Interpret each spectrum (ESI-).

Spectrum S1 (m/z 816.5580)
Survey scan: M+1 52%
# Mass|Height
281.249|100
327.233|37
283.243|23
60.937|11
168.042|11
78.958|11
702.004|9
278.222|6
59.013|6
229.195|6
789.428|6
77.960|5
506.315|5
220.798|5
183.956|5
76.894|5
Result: Composition C47H79NO8P-; not identified further. Eluted at 9.7 min.

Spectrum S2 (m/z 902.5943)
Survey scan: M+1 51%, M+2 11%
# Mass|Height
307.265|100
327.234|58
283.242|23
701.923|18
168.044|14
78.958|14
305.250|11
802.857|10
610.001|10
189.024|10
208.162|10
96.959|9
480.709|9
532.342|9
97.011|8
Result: Tentatively the lipid PC 42:8 (C50H84NO8P, [M+HCOO]-). A better scan would help confirm this. (p = 0.66). Eluted at 9.7 min.

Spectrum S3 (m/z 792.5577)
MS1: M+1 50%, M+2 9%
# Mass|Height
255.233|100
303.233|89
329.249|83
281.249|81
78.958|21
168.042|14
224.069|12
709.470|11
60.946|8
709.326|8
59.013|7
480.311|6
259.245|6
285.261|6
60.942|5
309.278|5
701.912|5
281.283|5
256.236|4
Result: [M-H]- of C45H80NO8P; a weak lead is PE-NMe2(20:4(8Z,11Z,14Z,17Z)/18:1(11Z)), CCC=CCC=CCC=CCC=CCCCCCCC(=O)OCC(COP(=O)(O)OCCN(C)C)OC(=O)CCCCCCCCCC=CCCCCCC or something close to it. Class: Glycerophospholipids. (p = 0.52). Eluted at 9.9 min.

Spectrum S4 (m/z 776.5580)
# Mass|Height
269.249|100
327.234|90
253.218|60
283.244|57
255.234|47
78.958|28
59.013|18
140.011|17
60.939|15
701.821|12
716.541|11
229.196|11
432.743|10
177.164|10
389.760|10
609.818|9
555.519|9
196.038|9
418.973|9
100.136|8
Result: Best ion formula, uncertain: C45H79NO7P-. (p = 0.69) The spectrum may be mixed. Eluted at 10.2 min.

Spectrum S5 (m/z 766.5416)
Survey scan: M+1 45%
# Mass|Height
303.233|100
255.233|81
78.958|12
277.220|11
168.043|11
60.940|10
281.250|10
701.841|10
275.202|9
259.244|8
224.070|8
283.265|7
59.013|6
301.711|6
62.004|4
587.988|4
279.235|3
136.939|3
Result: Ion C43H77NO8P-, likely [M-H]- of C43H78NO8P; structure open. Class: Glycerophospholipids. (p = 0.93). Eluted at 9.9 min.
Structure candidates for C43H78NO8P [M-H]-, most likely first: CCC=CCC=CCC=CCCCCCCCC(=O)OCC(COP(=O)(O)OCCN(C)C)OC(=O)CCCCCCCCCC=CCCCCCC, p=0.13; other, p=0.87

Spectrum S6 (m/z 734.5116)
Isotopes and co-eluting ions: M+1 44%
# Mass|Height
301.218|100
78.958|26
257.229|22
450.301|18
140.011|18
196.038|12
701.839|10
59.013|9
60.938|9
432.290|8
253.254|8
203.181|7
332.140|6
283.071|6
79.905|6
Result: Best ion formula, uncertain: C42H73NO7P-. Eluted at 10.2 min.

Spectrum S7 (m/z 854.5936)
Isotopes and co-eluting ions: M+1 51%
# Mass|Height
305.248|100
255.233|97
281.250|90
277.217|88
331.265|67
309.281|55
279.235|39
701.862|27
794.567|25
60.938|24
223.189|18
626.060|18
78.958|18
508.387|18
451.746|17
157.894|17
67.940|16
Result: Best ion formula, uncertain: C47H85NO10P-. Another ion of the same compound would help confirm this. Eluted at 10.3 min.

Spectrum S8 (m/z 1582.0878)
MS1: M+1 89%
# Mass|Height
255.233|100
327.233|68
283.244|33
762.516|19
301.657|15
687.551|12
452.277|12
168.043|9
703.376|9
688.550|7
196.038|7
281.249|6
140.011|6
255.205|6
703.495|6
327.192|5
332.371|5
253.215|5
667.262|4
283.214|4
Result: Tentatively the lipid PE 40:6 (C45H78NO8P, [2M-H]-). Another ion of the same compound would help confirm this. (p = 0.69). Eluted at 9.9 min.

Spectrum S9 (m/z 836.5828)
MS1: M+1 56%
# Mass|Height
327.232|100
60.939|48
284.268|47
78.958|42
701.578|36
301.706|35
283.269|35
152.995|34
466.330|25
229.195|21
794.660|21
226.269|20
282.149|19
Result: Composition C47H83NO9P-; not identified further. A better scan would help confirm this. Eluted at 10.2 min.

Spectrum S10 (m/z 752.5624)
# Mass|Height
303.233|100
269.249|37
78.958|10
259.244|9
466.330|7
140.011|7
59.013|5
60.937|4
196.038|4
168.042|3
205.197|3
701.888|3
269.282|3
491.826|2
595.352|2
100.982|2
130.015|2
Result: Best ion formula, uncertain: C43H79NO7P-. Another ion of the same compound would help confirm this. (p = 0.72) The spectrum may be mixed. Eluted at 10.4 min.

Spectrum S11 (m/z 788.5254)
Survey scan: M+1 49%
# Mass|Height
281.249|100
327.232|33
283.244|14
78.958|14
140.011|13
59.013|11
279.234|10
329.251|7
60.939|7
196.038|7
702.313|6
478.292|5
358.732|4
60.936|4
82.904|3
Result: Ion C43H76NNaO8P-, likely [M+Na-2H]- of C43H78NO8P; structure open. Another ion of the same compound would help confirm this. (p = 0.72). Eluted at 9.8 min.

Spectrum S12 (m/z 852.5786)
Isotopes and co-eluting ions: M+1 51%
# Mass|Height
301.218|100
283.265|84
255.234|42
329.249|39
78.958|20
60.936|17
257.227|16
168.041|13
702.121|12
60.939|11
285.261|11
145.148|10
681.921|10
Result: Tentatively the lipid PC 38:5 (C46H82NO8P, [M+HCOO]-). (p = 0.55). Eluted at 10.2 min.

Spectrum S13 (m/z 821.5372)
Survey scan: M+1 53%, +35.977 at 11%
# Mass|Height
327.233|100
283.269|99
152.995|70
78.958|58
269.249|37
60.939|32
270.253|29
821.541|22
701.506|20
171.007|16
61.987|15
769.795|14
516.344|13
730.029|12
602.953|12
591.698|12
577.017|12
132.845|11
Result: Composition C46H78O10P-; not identified further. Eluted at 10.0 min.

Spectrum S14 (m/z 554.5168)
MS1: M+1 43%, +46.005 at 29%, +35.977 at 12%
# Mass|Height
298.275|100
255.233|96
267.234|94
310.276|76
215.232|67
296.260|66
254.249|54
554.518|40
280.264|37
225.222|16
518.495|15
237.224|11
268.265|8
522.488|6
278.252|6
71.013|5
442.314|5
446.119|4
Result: Tentatively the lipid Cer 34:0;O3 (C34H69NO4, [M-H]-). (p = 0.59). Eluted at 10.2 min.

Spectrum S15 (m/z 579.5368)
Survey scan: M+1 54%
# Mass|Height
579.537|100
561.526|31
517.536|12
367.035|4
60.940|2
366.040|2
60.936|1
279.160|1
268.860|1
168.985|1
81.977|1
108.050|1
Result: Ion C37H71O4-, likely [M-H]- of C37H72O4; structure open. Class: Fatty Acyls. (p = 0.86). Eluted at 9.7 min.

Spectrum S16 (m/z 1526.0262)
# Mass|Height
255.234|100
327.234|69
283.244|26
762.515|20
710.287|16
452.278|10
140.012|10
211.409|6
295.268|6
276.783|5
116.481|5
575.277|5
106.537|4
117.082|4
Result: Likely the lipid PE 38:6 (C43H74NO8P, [2M-H]-). Another ion of the same compound would help confirm this. (p = 0.87). Eluted at 9.8 min.

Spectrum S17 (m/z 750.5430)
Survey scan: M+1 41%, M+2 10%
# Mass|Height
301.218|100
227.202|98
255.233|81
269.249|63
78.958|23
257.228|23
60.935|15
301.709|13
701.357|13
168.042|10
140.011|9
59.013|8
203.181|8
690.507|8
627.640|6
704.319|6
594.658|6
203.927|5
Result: By mass alone: 168.042 C6H6N3O3-. Ranked ion formulas (unconfirmed): C45H72N3O6- 0.44. Eluted at 9.8 min.

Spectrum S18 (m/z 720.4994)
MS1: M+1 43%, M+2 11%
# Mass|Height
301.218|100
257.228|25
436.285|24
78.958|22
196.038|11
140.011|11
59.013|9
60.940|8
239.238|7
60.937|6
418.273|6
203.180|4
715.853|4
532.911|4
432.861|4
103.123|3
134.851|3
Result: Tentatively the lipid PE O-36:6 (C41H72NO7P, [M-H]-). (p = 0.51). Eluted at 9.9 min.

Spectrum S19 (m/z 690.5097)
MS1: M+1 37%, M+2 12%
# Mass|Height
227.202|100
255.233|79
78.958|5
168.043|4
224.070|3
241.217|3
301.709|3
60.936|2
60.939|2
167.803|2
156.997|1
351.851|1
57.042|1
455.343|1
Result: Tentatively the lipid PE 32:0 (C37H74NO8P, [M-H]-). Eluted at 9.8 min.

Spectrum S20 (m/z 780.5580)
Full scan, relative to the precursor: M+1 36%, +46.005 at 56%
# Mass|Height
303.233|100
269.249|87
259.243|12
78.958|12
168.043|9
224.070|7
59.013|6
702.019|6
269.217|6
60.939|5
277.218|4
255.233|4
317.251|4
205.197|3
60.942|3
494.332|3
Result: Ion C44H79NO8P-, likely [M-H]- of C44H80NO8P; structure open. Class: Glycerophospholipids. (p = 0.79). Eluted at 10.1 min.
Structure candidates for C44H80NO8P [M-H]-, most likely first: CCCCCC=CCC=CCC=CCC=CCCCC(=O)OC(COC(=O)CCCCCCCCCCCCCCCC)COP(=O)(O)OCCN(C)C (in silico), p=0.12; CCCCCC=CCC=CCC=CCC=CCCCC(=O)OCC(COP(=O)(O)OCCN(C)C)OC(=O)CCCCCCCCCCCCCCCC (in silico), p=0.04; other, p=0.84

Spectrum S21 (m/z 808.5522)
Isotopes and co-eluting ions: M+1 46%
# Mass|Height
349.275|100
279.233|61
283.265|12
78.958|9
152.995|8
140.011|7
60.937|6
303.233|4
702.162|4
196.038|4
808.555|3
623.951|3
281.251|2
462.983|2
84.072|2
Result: Likely the lipid PE 40:5;O (C45H80NO9P, [M-H]-). (p = 0.85). Eluted at 10.2 min.

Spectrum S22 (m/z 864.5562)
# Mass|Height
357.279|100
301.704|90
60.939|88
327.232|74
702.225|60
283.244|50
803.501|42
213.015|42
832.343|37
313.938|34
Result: Best ion formula, uncertain: C51H79NO8P-. The spectrum may be mixed. Eluted at 9.6 min.

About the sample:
Organism or sample type: Danio rerio
Instrument: Thermo Q Exactive HF-X Orbitrap
Time: 4 weeks
Material: muscle
Method: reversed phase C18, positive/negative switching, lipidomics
Genotype: wild type
Run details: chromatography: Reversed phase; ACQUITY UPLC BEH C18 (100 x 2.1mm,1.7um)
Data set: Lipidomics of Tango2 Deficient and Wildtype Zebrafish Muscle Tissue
